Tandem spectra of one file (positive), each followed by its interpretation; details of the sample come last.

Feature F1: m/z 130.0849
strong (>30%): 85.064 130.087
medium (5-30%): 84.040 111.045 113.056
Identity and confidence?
Composition C6H12NO2+; not identified further. A better scan would help confirm this. Eluted at 54 s.

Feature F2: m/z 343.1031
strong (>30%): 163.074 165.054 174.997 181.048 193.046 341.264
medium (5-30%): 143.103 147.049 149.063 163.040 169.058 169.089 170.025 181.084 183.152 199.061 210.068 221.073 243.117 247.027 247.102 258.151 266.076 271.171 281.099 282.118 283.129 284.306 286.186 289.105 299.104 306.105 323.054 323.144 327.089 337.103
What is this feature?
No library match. Formula: undetermined. Mass differences fit C6H10O5 to 181.048, C6H12O6 to 163.040. Eluted at 126 s.

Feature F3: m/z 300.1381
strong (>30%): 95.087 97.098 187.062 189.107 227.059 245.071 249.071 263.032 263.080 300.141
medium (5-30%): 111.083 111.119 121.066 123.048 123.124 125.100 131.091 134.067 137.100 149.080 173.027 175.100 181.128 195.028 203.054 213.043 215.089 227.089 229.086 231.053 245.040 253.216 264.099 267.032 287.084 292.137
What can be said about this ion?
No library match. Formula: undetermined. Small ions: 111.119 C8H15+, 95.087 C7H11+. Eluted at 297 s.

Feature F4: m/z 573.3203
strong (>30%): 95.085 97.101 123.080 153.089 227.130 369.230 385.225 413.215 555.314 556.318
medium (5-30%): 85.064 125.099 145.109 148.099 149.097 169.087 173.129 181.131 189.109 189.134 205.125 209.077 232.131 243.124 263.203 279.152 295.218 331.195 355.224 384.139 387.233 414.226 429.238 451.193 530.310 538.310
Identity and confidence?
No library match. Formula: undetermined. Mass differences fit H2O to 555.314. Small ions: 97.101 C7H13+. Eluted at 299 s.

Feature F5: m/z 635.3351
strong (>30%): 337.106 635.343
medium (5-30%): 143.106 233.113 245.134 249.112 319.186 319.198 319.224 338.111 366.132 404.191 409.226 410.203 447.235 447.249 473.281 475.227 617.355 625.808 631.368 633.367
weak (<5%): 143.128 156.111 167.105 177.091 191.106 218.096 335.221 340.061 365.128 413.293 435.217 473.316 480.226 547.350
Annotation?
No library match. Formula: undetermined. Mass differences fit C6H10O5 to 473.281. Small ions: 143.128 C6H15N4+. Eluted at 331 s.

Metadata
Mass spectrometer: maXis
Sample: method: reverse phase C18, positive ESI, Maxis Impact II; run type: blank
Data set: Lululemon clothes study
